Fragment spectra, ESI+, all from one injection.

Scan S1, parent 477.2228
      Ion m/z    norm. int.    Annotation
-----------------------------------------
       53.025             5
       69.069             3       C5H9+
       91.054             2
      111.116            18      C8H15+
      112.119             1
      131.046             1
      171.004             3
      199.168             2
      279.017             1
      279.038             1
      279.061            75 C15H12NaO4+ loss of C12H22O2
      280.065            11
      365.167             1
      389.170            17 C23H26NaO4+ loss of C4H8O2
      390.174             4
      477.222           100   precursor
Best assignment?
Tentatively CC(C)C(=O)OCC(C)(C)C(OC(=O)c1ccccc1C(=O)OCc1ccccc1)C(C)C or a related isomer (C27H34O6, [M+Na]+). (p = 0.56). RT 624 s.
Chance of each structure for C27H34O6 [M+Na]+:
- CC(C)C(=O)OCC(C)(C)C(OC(=O)c1ccccc1C(=O)OCc1ccccc1)C(C)C: 56%
- CCCC(=O)OCC(C)(C)C(OC(=O)c1ccccc1C(=O)OCc1ccccc1)C(C)C: 8%
- CC(C)C(=O)OC(C(C)C)C(C)(C)COC(=O)c1ccccc1C(=O)OCc1ccccc1 (in silico): 3%
- other: 33%

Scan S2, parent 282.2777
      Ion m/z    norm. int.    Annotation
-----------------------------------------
       69.069             7       C5H9+
       83.085            14 C6H11+ loss of C12H25NO
       95.085            11 C7H11+ loss of C11H25NO
       97.100            20 C7H13+ loss of C11H23NO
      100.075             9 C5H10NO+ loss of C13H26
      109.100            10 C8H13+ loss of C10H23NO
      111.080             8 C7H11O+ loss of C11H25N
      111.116            13 C8H15+ loss of C10H21NO
      114.090            14 C6H12NO+ loss of C12H24
      121.100             9 C9H13+ loss of C9H23NO
      128.106            10 C7H14NO+ loss of C11H22
      135.116            14 C10H15+ loss of C8H21NO
      142.122             8 C8H16NO+ loss of C10H20
      149.132            13 C11H17+ loss of C7H19NO
      163.147             9
      247.241            44 C18H31+ loss of H2O + NH3
      265.251            35 C18H33O+ loss of NH3
      282.277           100   precursor
What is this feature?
Tentatively the lipid FA 18:1 amide (C18H35NO, [M+H]+). (p = 0.51). RT 637 s.

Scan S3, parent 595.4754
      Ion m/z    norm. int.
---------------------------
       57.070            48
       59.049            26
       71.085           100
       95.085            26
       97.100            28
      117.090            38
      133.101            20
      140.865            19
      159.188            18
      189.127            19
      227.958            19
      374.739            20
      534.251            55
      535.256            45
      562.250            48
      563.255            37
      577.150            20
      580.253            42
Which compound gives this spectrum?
Tentative composition C32H67O9+. This scan alone may not settle the call. RT 657 s.

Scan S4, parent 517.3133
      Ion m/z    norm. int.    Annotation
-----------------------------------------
      153.053             1
      179.142             2
      181.048             3
      191.106             1
      207.137             6   C13H19O2+
      209.116            42   C12H17O3+
      219.100             1
      237.111           100   C13H17O4+
      255.121             2
      265.178             2
      293.173             6   C17H25O4+
      461.249             8 C26H37O7+ loss of C4H8
      517.309             3   precursor
Annotation?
Ion C30H45O7+, likely [M+H]+ of C30H44O7; structure open. (p = 0.72). RT 630 s.

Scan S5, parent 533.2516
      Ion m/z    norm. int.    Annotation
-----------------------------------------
      460.221             1
      461.229             2
      462.234             1
      489.264             1
      500.217             1
      505.258             4 C32H33N4O2+ loss of CO
      506.263             2
      515.241            65 C33H31N4O2+ loss of H2O
      516.244            29
      517.248             5
      518.227             1
      519.231             1
      533.251           100   precursor
What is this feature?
Tentative composition C33H33N4O3+. (p = 0.60). RT 647 s.

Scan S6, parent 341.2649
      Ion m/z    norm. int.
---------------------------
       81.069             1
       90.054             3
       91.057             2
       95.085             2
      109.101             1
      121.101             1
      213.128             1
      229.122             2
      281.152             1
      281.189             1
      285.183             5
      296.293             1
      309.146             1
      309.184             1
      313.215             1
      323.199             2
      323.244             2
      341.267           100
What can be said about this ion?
Fragments with one fitting formula: 121.101 C9H13+, 109.101 C8H13+, 95.085 C7H11+, 90.054 C3H8NO2+, 81.069 C6H9+. RT 612 s.

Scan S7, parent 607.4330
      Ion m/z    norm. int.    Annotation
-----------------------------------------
       81.069            17       C6H9+
      109.100            17      C8H13+
      119.085            21      C9H11+
      121.101            18      C9H13+
      133.101            18     C10H13+
      145.100            20     C11H13+
      147.116            18     C11H15+
      159.116            28     C12H15+
      161.131            26     C12H17+
      173.131            18     C13H17+
      215.178            19     C16H23+
      239.178            19     C18H23+
      241.194            22     C18H25+
      257.188            28    C18H25O+
      491.104            87
      515.385            19 C36H51O2+ loss of C3H8O3
      547.166           100
      607.440            49
What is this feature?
Tentative composition C39H59O5+. This scan alone may not settle the call. (p = 0.85). RT 643 s.

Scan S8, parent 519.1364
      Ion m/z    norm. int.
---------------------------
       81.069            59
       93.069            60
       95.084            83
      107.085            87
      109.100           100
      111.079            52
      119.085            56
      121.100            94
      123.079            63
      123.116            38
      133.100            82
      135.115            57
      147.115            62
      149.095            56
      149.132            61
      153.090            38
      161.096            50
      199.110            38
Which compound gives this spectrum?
Likely siloxane background ion. This scan alone may not settle the call. (p = 0.93). RT 639 s.

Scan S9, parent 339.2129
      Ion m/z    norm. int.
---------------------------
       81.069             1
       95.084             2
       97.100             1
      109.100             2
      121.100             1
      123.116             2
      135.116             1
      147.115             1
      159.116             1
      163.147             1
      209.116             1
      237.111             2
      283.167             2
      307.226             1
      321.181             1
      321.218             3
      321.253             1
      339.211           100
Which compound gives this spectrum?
Fragments with one fitting formula: 163.147 C12H19+, 159.116 C12H15+, 135.116 C10H15+, 123.116 C9H15+, 121.100 C9H13+, 109.100 C8H13+, 97.100 C7H13+, 95.084 C7H11+, 81.069 C6H9+. RT 619 s.

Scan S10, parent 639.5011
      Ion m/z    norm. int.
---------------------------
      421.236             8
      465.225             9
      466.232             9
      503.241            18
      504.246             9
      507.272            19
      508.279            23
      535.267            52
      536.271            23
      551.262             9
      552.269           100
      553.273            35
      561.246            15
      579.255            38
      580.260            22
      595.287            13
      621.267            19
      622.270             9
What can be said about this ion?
Tentative composition C34H71O10+. Another ion of the same compound would help confirm this. Much of the strong signal is not assigned to this ion. RT 653 s.

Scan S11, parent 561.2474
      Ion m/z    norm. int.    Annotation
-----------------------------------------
      473.233             1
      490.179             1
      501.227             2
      502.235             2
      503.244             1
      505.205             2
      505.254             1
      518.227             2
      519.230             1
      529.221             1 C33H29N4O3+ loss of CH4O
      530.227             3 C33H30N4O3+•
      531.235             1 C33H31N4O3+ loss of CH2O
      533.251            20 C33H33N4O3+ loss of CO
      534.254             8
      535.260             1
      546.222             2
      547.227             1
      561.246           100   precursor
Identity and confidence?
Ion C34H33N4O4+, likely [M+H]+ of C34H32N4O4; structure open. (p = 0.70). RT 654 s.

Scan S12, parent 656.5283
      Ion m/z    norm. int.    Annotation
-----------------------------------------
       57.069            22       C4H9+
       59.048            33      C3H7O+
       71.085           100      C5H11+
       85.101             8      C6H13+
       89.059            18
       97.100            12      C7H13+
      101.095             8     C6H13O+
      111.116             9      C8H15+
      113.132            15      C8H17+
      117.090            51    C6H13O2+
      133.085            16
      152.021             6
      175.132             8    C9H19O3+
      236.859             8
      250.810             6
      401.096             6
      446.342            15
      474.374             9
Annotation?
Ion C34H74NO10+, likely [M+NH4]+ of C34H70O10; structure open. Class: Organooxygen compounds. (p = 0.79). RT 655 s.

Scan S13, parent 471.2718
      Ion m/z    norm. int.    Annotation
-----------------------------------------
      439.246            20 C27H35O5+ loss of CH4O
      440.249             6
      441.252             1
      471.272           100   precursor
Annotation?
Tentative composition C28H39O6+. (p = 0.81). RT 637 s.
Chance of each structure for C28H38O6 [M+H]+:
- methyl lucidenate F, COC(=O)CCC(C)C1CC(=O)C2(C)C3=C(C(=O)CC12C)C1(C)CCC(=O)C(C)(C)C1CC3=O: 12%
- other: 88%

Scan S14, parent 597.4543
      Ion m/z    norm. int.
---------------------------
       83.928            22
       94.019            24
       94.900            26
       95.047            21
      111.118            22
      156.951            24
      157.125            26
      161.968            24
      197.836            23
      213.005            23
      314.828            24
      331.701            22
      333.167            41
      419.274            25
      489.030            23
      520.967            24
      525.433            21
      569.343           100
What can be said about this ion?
Composition C31H65O10+; not identified further. This scan alone may not settle the call. RT 604 s.

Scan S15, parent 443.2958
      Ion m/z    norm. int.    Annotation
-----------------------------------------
       95.084            34      C7H11+
      109.100            38      C8H13+
      123.115            39      C9H15+
      183.098            35  C8H16NaO3+
      331.114            69
      385.288           100 C20H42NaO5+ loss of C2H2O2
      425.297            35
      425.338            35
Identity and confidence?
Ion C22H44NaO7+, likely [M+Na]+ of C22H44O7; structure open. This scan alone may not settle the call. (p = 0.75). RT 602 s.
Chance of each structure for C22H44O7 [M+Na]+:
- 3,6,9,12,15-Pentaoxaheptacosanoicacid, CCCCCCCCCCCCOCCOCCOCCOCCOCC(=O)O: 37%
- other: 63%

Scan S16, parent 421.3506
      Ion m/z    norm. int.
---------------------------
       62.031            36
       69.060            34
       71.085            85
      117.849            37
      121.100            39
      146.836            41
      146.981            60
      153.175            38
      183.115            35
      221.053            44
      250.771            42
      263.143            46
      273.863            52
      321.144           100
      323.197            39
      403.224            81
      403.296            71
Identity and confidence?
Composition C23H49O6+; not identified further. This scan alone may not settle the call. RT 623 s.

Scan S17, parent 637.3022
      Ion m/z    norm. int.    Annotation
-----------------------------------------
       57.069             1
       83.048             2
      133.100             1
      137.095             1
      147.116             6     C11H15+
      184.072             3
      189.163             2
      239.045             6  C11H12O4P+
      295.108             4
      337.021            26 C11H15O8P2+
      351.168             1
      393.084            44 C15H23O8P2+
      469.114            13 C21H27O8P2+ loss of C12H24
      525.177            71 C25H35O8P2+ loss of C8H16
      525.284             2
      581.239           100 C29H43O8P2+ loss of C4H8
      581.318             2
      581.353             3
What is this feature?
Tentatively CC(C)(C)c1ccc(OP2(=O)OCC3(CO2)COP(=O)(Oc2ccc(C(C)(C)C)cc2C(C)(C)C)OC3)c(C(C)(C)C)c1 (C33H50O8P2, [M+H]+). (p = 0.65). RT 630 s.
Chance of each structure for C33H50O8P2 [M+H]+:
- CC(C)(C)c1ccc(OP2(=O)OCC3(CO2)COP(=O)(Oc2ccc(C(C)(C)C)cc2C(C)(C)C)OC3)c(C(C)(C)C)c1: 65%
- other: 35%

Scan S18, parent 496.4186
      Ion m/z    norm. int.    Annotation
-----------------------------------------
       57.070             4       C4H9+
       59.049             8      C3H7O+
       71.085            17      C5H11+
       83.085             2
       85.101             3
       86.096             3
       89.059            82
       97.101             3
      107.069             6    C4H11O3+
      117.090            12    C6H13O2+
      130.085             3
      133.085           100
      151.096             5    C6H15O4+
      177.111            27
      195.121             8    C8H19O5+
      239.147             9   C10H23O6+
      283.173            41   C12H27O7+
      437.281             6
Identity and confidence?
Ion C26H58NO7+, likely [M+NH4]+ of C26H54O7; structure open. (p = 0.89). RT 636 s.
Chance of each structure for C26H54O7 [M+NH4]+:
- 3,6,9,12,15,18-Hexaoxadotriacontan-1-ol, CCCCCCCCCCCCCCOCCOCCOCCOCCOCCOCCO: 30%
- CCCCCCCCCCCCC(C)OCCOCCOCCOCCOCCOCCO (in silico): 7%
- other: 63%

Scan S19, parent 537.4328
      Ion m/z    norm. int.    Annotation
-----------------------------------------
       57.069            36       C4H9+
       59.049            55      C3H7O+
       71.085           100      C5H11+
       81.069            12       C6H9+
       83.085            14      C6H11+
       91.053            16       C7H7+
       93.069            17       C7H9+
       95.085            15      C7H11+
       97.100            15      C7H13+
      117.090            42    C6H13O2+
      121.100            14      C9H13+
      133.100            18     C10H13+
      135.116            14     C10H15+
      145.100            15     C11H13+
      147.116            14     C11H15+
      445.341            13
      463.354            25
      519.254            14
Annotation?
Ion C29H61O8+, likely [M+H]+ of C29H60O8; structure open. This scan alone may not settle the call. (p = 0.77). RT 647 s.
Chance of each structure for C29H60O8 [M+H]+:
- CCCCCCCCOCC(C)OCC(C)OCC(C)OCC(C)OCC(C)OCC(C)OCC(C)O (in silico): 10%
- other: 90%

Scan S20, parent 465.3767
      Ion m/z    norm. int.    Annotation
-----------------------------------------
       57.070            35       C4H9+
       59.049            37      C3H7O+
       71.085           100      C5H11+
       85.100            19      C6H13+
       89.059            48
      113.131            10      C8H17+
      117.090            40    C6H13O2+
      133.085            35
      161.052            10
      161.064            10
      177.091            10
      217.123            10
      294.728            10
      313.380            10
      331.679             9
      409.233            11
      447.285            15
      460.166            11
Which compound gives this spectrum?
Ion C25H53O7+, likely [M+H]+ of C25H52O7; structure open. (p = 0.83). RT 620 s.

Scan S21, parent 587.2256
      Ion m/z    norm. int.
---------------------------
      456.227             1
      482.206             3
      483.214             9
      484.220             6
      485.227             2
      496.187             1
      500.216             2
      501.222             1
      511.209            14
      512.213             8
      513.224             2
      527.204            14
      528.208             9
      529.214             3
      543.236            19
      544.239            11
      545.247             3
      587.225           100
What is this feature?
Tentative composition C35H31N4O5+. This scan alone may not settle the call. RT 648 s.

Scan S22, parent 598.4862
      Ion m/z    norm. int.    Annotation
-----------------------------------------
       57.069            29       C4H9+
       59.049            47      C3H7O+
       71.085           100      C5H11+
       97.101            13      C7H13+
      101.095            12     C6H13O+
      113.132            17      C8H17+
      117.090            53    C6H13O2+
      133.085             9
      146.869             6
      161.943             6
      171.173             7    C11H23O+
      322.118             6
      335.073             7
      364.872             7
      528.446             6
      553.202             6
      555.214             7
      578.425             7
What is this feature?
Ion C31H68NO9+, likely [M+NH4]+ of C31H64O9; structure open. (p = 0.87). RT 644 s.

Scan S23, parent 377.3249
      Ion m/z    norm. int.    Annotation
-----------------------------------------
       57.069            33       C4H9+
       59.049            27      C3H7O+
       69.069            10       C5H9+
       71.085            79      C5H11+
       83.085             8      C6H11+
       85.100           100      C6H13+
       89.059            72
       95.085             6      C7H11+
       97.101             6      C7H13+
       99.116             9      C7H15+
      107.070            11    C4H11O3+
      117.090            18    C6H13O2+
      133.085            54
      141.162             6     C10H21+
      151.096            10    C6H15O4+
      177.111             7
      195.122            36 C8H19O5+ loss of C13H26
      227.199             7
What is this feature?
Tentatively 2-[2-[2-(2-tridecoxyethoxy)ethoxy]ethoxy]ethanol, CCCCCCCCCCCCCOCCOCCOCCOCCO or a related isomer (C21H44O5, [M+H]+). (p = 0.51). RT 626 s.
Chance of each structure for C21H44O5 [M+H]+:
- 2-[2-[2-(2-tridecoxyethoxy)ethoxy]ethoxy]ethanol, CCCCCCCCCCCCCOCCOCCOCCOCCO: 35%
- other: 65%

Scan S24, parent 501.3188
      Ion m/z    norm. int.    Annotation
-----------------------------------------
      121.100             8      C9H13+
      153.089             6
      181.047             6
      191.069             8   C11H11O3+
      209.116            15   C12H17O3+
      217.121            10   C14H17O2+
      237.111           100   C13H17O4+
      247.132            17   C15H19O3+
      259.131             7   C16H19O3+
      293.173            17   C17H25O4+
      339.157             9
      357.168            15 C21H25O5+ loss of C9H20O
      371.187             6
      389.194             7 C22H29O6+ loss of C8H16
      395.219             9
      413.229            17 C25H33O5+ loss of C5H12O
      427.249             5
      445.258            10
Best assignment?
Ion C30H45O6+, likely [M+H]+ of C30H44O6; structure open. (p = 0.84). RT 624 s.

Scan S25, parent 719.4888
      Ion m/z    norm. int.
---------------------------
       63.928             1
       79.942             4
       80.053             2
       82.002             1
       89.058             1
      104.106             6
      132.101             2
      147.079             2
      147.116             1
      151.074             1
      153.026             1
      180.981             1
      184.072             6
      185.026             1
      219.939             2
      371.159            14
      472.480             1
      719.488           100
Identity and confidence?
Fragments with one fitting formula: 147.116 C11H15+, 104.106 C5H14NO+. RT 600 s.

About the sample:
Source given for the study: environmental samples
Instrument: LTQ Orbitrap Elite
Material: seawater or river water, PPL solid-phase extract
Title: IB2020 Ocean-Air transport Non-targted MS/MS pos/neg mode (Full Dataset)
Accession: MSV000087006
